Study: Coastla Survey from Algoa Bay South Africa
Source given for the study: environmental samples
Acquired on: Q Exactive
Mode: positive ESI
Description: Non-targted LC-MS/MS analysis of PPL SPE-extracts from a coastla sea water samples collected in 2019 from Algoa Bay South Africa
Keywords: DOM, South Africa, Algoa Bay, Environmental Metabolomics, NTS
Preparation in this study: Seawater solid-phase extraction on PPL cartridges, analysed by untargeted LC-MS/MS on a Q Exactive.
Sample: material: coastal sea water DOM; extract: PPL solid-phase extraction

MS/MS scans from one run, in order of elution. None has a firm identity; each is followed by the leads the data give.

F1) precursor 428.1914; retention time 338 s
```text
#1 135.0808: 0.19
#2 159.1170: 0.18
#3 241.1222: 0.19
#4 255.1388: 0.21 "C17H19O2+ loss of C3H11NO7"
#5 287.1276: 0.21 "C17H19O4+ loss of C3H11NO5"
#6 301.1435: 0.27 "C18H21O4+ loss of C2H9NO5"
#7 305.1386: 0.21 "C17H21O5+ loss of C3H9NO4"
#8 319.1541: 0.26 "C18H23O5+ loss of C2H7NO4"
#9 329.1381: 0.21 "C19H21O5+ loss of CH9NO4"
#10 329.1755: 0.25
#11 333.1331: 0.28 "C18H21O6+ loss of C2H9NO3"
#12 347.1490: 0.58 "C19H23O6+ loss of CH7NO3"
#13 347.1859: 0.19
#14 357.1698: 0.20
#15 365.1591: 0.59 "C19H25O7+ loss of CH5NO2"
#16 375.1397: 0.46
#17 375.1837: 0.36
#18 379.1380: 0.20 "C19H23O8+ loss of CH7NO"
#19 387.1389: 0.29
#20 393.1507: 1.00
#21 393.1926: 0.37
#22 411.1642: 0.55 "C20H27O9+ loss of NH3"
```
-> C20H30NO9+; most likely C20H26O9 as [M+NH4]+. No structure assigned. Estimated probability 0.97.

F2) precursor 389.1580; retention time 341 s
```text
#1 109.0652: 0.05 "C7H9O+"
#2 119.0860: 0.04 "C9H11+"
#3 125.0605: 0.04 "C7H9O2+"
#4 137.0603: 0.04 "C8H9O2+"
#5 149.0963: 0.04 "C10H13O+"
#6 157.1011: 0.04 "C12H13+"
#7 171.1168: 0.04 "C13H15+"
#8 189.0909: 0.04 "C12H13O2+"
#9 213.1273: 0.04 "C15H17O+ loss of C4H9NaO6"
#10 241.1222: 0.04 "C16H17O2+ loss of C3H9NaO5"
#11 297.1487: 0.04 "C19H21O3+ loss of H5NaO4"
#12 311.1646: 0.04
#13 325.1440: 0.04
#14 325.1800: 0.04
#15 329.1410: 0.04
#16 343.1537: 0.05
#17 343.1928: 0.05
#18 353.1394: 0.04
#19 371.1104: 0.04
#20 371.1448: 0.11
#21 371.1913: 0.08
#22 389.1582: 1.00 "precursor"
```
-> Best ion formula, uncertain: C19H26NaO7+. This ion alone may not settle the call. Estimated probability 0.69.

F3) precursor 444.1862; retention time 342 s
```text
#1 101.0237: 0.20 "C4H5O3+"
#2 109.0651: 0.15 "C7H9O+"
#3 119.0341: 0.83 "C4H7O4+"
#4 119.0855: 0.13 "C9H11+"
#5 127.0391: 0.21 "C6H7O3+"
#6 135.0806: 0.14
#7 147.0804: 1.00 "C10H11O+"
#8 165.0907: 0.30 "C10H13O2+"
#9 173.0964: 0.15 "C12H13O+"
#10 203.1067: 0.14 "C13H15O2+"
#11 317.1388: 0.13 "C18H21O5+ loss of C2H9NO5"
#12 331.1540: 0.14 "C19H23O5+ loss of CH7NO5"
#13 349.1274: 0.14
#14 363.1405: 0.21
#15 381.1520: 0.22
#16 391.1358: 0.16
#17 391.1785: 0.28
#18 403.1311: 0.23
#19 403.1771: 0.14
#20 409.1425: 0.35
#21 409.1890: 0.16
#22 427.1606: 0.19 "C20H27O10+ loss of NH3"
```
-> Best ion formula, uncertain: C20H30NO10+. Estimated probability 0.55.

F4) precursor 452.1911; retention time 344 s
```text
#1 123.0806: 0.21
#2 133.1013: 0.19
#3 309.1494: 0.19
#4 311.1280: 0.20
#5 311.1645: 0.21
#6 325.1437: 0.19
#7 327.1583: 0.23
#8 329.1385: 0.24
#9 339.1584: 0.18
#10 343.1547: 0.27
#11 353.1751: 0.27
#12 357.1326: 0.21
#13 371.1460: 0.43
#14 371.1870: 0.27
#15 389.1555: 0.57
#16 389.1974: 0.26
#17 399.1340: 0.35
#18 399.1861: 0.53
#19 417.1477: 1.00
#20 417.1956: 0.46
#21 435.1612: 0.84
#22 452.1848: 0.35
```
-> Best ion formula, uncertain: C22H30NO9+. This ion alone may not settle the call.

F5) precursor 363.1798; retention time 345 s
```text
#1 119.0859: 0.12 "C9H11+"
#2 159.0801: 0.12 "C11H11O+"
#3 173.0965: 0.12 "C12H13O+ loss of C8H14O5"
#4 199.1118: 0.13 "C14H15O+ loss of C6H12O5"
#5 211.1121: 0.13 "C15H15O+ loss of C5H12O5"
#6 225.1272: 0.13 "C16H17O+ loss of C4H10O5"
#7 229.1221: 0.15 "C15H17O2+ loss of C5H10O4"
#8 239.1066: 0.13
#9 249.1260: 0.11
#10 271.1338: 0.14 "C17H19O3+ loss of C3H8O3"
#11 271.1694: 0.11 "C18H23O2+ loss of C2H4O4"
#12 285.1484: 0.12 "C18H21O3+ loss of C2H6O3"
#13 299.1292: 0.11 "C18H19O4+ loss of C2H8O2"
#14 299.1646: 0.21 "C19H23O3+ loss of CH2O2 + H2O"
#15 303.1219: 0.12
#16 317.1390: 0.14 "C18H21O5+ loss of C2H6O"
#17 317.1761: 0.16 "C19H25O4+ loss of CH2O2"
#18 327.1235: 0.11
#19 327.1591: 0.21 "C20H23O4+ loss of 2 H2O"
#20 345.1335: 0.22
#21 345.1706: 0.38 "C20H25O5+ loss of H2O"
#22 363.1806: 1.00 "precursor"
```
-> C20H27O6+; most likely C20H26O6 as [M+H]+. No structure assigned. Estimated probability 0.86.

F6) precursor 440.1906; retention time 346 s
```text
#1 163.0758: 0.18 "C10H11O2+"
#2 255.1384: 0.20 "C17H19O2+ loss of C4H11NO7"
#3 257.1176: 0.20 "C16H17O3+ loss of C5H13NO6"
#4 271.1335: 0.24 "C17H19O3+ loss of C4H11NO6"
#5 299.1649: 0.22 "C19H23O3+ loss of C2H7NO6"
#6 313.1432: 0.32 "C19H21O4+ loss of C2H9NO5"
#7 317.1390: 0.27 "C18H21O5+ loss of C3H9NO4"
#8 331.1548: 0.26 "C19H23O5+ loss of C2H7NO4"
#9 341.1383: 0.25 "C20H21O5+ loss of CH9NO4"
#10 345.1330: 0.31 "C19H21O6+ loss of C2H9NO3"
#11 359.1482: 0.61 "C20H23O6+ loss of CH7NO3"
#12 359.1866: 0.26
#13 363.1424: 0.26
#14 377.1591: 0.57 "C20H25O7+ loss of CH5NO2"
#15 387.1385: 0.48
#16 387.1853: 0.41
#17 391.1382: 0.19 "C20H23O8+ loss of CH7NO"
#18 399.1411: 0.21
#19 405.1489: 1.00
#20 405.1935: 0.42
#21 423.1610: 0.80
#22 440.1908: 0.35 "precursor"
```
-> C21H30NO9+; most likely C21H26O9 as [M+NH4]+. No structure assigned. Estimated probability 0.95.

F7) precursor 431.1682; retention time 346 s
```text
#1 81.0705: 0.05 "C6H9+"
#2 95.0499: 0.06 "C6H7O+"
#3 95.0864: 0.04 "C7H11+"
#4 107.0859: 0.05 "C8H11+"
#5 109.0651: 0.05 "C7H9O+"
#6 119.0860: 0.05 "C9H11+"
#7 135.0810: 0.04
#8 137.0603: 0.05 "C8H9O2+"
#9 139.0755: 0.05 "C8H11O2+"
#10 159.0806: 0.04 "C11H11O+"
#11 161.0962: 0.06 "C11H13O+"
#12 173.0961: 0.05 "C12H13O+"
#13 175.1114: 0.05 "C12H15O+"
#14 199.0761: 0.04 "C13H11O2+"
#15 215.1076: 0.04 "C14H15O2+"
#16 367.1938: 0.05
#17 378.1631: 0.05
#18 390.1583: 0.05
#19 395.1907: 0.04
#20 413.1528: 0.12
#21 413.2011: 0.08
#22 431.1701: 1.00 "precursor"
```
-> Best ion formula, uncertain: C21H28NaO8+. This ion alone may not settle the call. Estimated probability 0.79.

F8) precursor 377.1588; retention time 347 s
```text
#1 107.0860: 0.06 "C8H11+"
#2 108.0448: 0.08
#3 135.0806: 0.07
#4 173.0962: 0.08 "C12H13O+"
#5 182.0817: 0.11
#6 215.1072: 0.06 "C14H15O2+ loss of C6H10O5"
#7 225.1276: 0.08 "C16H17O+ loss of C4H8O6"
#8 241.1224: 0.06 "C16H17O2+ loss of C4H8O5"
#9 243.1380: 0.06 "C16H19O2+ loss of C4H6O5"
#10 253.1234: 0.06 "C17H17O2+ loss of C3H8O5"
#11 285.1487: 0.07 "C18H21O3+ loss of C2H4O4"
#12 299.1287: 0.08 "C18H19O4+ loss of C2H6O3"
#13 313.1438: 0.11 "C19H21O4+ loss of CH2O2 + H2O"
#14 313.1802: 0.08
#15 315.1571: 0.06
#16 331.1539: 0.08 "C19H23O5+ loss of CH2O2"
#17 341.1453: 0.09
#18 341.1758: 0.08
#19 345.1378: 0.06
#20 359.1484: 0.18 "C20H23O6+ loss of H2O"
#21 359.1832: 0.12
#22 377.1580: 1.00 "precursor"
```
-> C20H25O7+; most likely C20H24O7 as [M+H]+. No structure assigned. Estimated probability 0.76.
